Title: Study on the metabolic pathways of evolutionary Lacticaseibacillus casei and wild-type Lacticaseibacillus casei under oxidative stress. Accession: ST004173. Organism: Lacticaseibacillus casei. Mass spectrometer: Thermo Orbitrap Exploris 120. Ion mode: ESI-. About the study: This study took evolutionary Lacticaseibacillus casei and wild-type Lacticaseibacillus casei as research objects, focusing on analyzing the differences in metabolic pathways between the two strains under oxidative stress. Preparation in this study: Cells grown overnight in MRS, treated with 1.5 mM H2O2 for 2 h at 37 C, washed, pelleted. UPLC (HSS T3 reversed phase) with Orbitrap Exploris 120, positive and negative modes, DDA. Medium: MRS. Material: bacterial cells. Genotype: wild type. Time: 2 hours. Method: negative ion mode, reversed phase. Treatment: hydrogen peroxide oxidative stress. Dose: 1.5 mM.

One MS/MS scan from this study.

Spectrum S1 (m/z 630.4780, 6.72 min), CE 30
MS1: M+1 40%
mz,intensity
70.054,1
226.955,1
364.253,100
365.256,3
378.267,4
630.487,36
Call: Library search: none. Ranked ion formulas (unconfirmed): C35H68NO6S- (score 0.46, explains 75%).
